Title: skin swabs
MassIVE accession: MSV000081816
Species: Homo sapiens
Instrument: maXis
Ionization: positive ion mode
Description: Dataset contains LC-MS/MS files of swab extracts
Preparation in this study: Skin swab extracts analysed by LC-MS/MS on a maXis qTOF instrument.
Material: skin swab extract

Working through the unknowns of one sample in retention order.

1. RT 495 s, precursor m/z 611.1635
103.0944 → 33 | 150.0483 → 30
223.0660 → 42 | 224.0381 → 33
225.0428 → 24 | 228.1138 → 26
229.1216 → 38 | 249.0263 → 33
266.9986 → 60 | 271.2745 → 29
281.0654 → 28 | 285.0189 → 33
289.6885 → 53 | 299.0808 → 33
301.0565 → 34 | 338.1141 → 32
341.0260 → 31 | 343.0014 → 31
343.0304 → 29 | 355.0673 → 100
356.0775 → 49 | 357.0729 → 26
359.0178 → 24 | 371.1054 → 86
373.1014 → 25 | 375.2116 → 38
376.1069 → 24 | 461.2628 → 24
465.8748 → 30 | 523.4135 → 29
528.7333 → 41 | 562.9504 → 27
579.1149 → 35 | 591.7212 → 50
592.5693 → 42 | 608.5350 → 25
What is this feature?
Ion formula probably C27H31O16+. Another ion of the same compound would help confirm this. Some main peaks are unassigned, so the spectrum may be mixed.

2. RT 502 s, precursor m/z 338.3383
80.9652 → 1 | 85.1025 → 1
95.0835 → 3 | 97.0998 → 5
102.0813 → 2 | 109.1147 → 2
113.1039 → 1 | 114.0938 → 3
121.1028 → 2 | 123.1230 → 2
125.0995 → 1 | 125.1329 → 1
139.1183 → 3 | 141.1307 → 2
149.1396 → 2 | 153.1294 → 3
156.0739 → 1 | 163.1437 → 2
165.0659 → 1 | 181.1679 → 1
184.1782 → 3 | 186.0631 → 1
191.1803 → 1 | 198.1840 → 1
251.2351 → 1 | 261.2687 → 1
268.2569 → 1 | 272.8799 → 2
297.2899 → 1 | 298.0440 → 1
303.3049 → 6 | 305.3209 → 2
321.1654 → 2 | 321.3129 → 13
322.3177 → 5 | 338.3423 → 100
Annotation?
Ion formula probably C22H44NO+.

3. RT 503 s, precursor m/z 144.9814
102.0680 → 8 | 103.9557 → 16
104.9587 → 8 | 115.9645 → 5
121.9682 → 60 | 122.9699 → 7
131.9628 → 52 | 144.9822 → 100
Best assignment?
Ion formula probably C5H2N2NaS+. A better scan would help confirm this. Some main peaks are unassigned, so the spectrum may be mixed.

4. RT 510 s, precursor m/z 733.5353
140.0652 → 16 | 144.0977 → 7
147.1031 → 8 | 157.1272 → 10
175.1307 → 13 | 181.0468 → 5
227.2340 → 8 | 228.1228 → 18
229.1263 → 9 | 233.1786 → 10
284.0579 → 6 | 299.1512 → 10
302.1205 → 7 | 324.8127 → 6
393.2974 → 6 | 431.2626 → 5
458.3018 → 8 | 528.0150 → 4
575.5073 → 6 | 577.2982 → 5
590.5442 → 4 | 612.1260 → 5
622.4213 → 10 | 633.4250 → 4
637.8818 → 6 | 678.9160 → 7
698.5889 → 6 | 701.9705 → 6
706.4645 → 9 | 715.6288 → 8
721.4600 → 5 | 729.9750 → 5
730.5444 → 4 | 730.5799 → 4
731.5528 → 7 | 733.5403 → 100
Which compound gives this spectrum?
Ion formula probably C38H78NaO11+. Another ion of the same compound would help confirm this.

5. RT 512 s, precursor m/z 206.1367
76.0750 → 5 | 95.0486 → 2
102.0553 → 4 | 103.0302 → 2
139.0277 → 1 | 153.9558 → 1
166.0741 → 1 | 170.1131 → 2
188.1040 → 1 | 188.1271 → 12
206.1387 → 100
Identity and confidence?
[M+H]+ of C9H19NO4, probably Dexpanthenol, CC(C)(CO)C(O)C(=O)NCCCO. Class: Fatty Acyls.
Ranked candidates for C9H19NO4 [M+H]+: Dexpanthenol, CC(C)(CO)C(O)C(=O)NCCCO, p=80%; other, p=20%
Fragment ions: m/z 76.0750 C3H10NO+; m/z 95.0486 C6H7O+; m/z 102.0553 C4H8NO2+ (*C(=O)NCCCO); m/z 188.1271 C9H18NO3+ (H2O lost); m/z 206.1387 C9H20NO4+ (precursor)

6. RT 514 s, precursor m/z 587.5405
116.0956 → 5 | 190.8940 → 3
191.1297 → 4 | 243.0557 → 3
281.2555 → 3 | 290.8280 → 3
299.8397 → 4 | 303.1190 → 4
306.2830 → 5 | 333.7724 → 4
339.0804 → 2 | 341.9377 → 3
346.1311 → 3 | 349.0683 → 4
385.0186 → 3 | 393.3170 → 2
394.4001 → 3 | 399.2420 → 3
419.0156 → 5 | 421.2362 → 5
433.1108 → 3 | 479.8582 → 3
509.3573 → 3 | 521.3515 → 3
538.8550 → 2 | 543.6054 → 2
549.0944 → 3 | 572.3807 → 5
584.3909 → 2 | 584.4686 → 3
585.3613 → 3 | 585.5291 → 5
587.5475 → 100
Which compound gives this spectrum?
The ion is C36H72N2NaO2+. Another ion of the same compound would help confirm this.

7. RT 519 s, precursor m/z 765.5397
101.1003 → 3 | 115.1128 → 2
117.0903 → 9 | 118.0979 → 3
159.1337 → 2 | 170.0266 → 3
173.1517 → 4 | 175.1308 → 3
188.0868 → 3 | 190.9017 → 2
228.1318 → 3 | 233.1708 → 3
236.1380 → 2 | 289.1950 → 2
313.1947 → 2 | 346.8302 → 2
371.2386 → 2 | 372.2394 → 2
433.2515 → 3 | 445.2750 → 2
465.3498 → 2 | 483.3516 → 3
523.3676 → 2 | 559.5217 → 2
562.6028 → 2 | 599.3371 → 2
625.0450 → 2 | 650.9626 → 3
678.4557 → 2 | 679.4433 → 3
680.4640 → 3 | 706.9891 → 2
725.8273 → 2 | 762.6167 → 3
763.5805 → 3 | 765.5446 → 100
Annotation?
Ion formula probably C42H79NaO8P+. Another ion of the same compound would help confirm this.

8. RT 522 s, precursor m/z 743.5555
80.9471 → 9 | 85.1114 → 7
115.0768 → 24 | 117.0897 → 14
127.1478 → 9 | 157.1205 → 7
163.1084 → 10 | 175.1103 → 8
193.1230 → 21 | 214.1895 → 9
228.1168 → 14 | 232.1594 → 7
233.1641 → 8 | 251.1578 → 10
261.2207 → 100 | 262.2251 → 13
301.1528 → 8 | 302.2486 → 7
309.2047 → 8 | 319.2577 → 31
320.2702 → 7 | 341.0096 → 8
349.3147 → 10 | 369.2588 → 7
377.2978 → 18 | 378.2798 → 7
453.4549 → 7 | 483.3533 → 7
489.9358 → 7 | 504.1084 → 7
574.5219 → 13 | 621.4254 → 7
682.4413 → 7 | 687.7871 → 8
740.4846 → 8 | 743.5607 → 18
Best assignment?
Ion formula probably C42H80O8P+. Another ion of the same compound would help confirm this.
Fragment ions: m/z 115.0768 C6H11O2+; m/z 117.0897 C6H13O2+; m/z 127.1478 C9H19+; m/z 157.1205 C9H17O2+; m/z 175.1103 C12H15O+; m/z 193.1230 C12H17O2+; m/z 261.2207 C18H29O+; m/z 301.1528 C15H26O4P+; m/z 309.2047 C18H29O4+; m/z 743.5607 C42H80O8P+ (precursor)

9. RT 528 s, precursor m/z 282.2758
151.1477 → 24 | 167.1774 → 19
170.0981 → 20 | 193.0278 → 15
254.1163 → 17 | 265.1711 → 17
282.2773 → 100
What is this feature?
Ion formula probably C18H36NO+. May be an in-source fragment.

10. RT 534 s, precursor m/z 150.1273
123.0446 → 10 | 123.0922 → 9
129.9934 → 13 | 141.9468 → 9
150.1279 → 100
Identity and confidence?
Ion formula probably C10H16N+. A better scan would help confirm this.

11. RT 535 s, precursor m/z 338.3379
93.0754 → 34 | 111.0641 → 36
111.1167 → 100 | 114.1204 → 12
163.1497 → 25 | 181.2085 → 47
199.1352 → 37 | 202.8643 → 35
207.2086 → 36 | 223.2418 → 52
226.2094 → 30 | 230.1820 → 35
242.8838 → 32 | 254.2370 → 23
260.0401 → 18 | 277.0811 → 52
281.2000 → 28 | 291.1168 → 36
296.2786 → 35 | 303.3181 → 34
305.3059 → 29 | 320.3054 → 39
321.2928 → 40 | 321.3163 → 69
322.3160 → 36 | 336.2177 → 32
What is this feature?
Ion formula probably C22H44NO+. A better scan would help confirm this.

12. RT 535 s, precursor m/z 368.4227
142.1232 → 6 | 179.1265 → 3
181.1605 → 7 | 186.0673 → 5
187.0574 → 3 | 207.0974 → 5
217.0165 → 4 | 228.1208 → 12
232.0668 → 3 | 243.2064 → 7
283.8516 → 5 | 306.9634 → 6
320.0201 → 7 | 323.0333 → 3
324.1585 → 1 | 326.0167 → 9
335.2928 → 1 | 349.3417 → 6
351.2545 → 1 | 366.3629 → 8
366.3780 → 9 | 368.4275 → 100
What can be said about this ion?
Ion formula probably C25H54N+. A better scan would help confirm this.

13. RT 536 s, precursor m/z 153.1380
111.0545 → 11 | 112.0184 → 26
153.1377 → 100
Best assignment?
The ion is C9H17N2+. A better scan would help confirm this.

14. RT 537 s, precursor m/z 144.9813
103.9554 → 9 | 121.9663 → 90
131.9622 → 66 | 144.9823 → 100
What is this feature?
Reads as inorganic or metal-containing ion.

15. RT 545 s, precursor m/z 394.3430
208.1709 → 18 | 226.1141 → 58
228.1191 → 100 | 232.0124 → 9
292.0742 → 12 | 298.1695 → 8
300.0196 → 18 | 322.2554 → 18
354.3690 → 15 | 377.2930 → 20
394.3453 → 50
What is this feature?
Ion formula probably C28H44N+. A better scan would help confirm this. Some main peaks are unassigned, so the spectrum may be mixed.

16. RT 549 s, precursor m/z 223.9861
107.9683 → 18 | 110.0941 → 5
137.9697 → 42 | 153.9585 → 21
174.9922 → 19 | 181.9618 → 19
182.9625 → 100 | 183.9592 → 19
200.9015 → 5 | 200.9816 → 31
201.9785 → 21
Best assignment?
Reads as inorganic or metal-containing ion. A better scan would help confirm this.
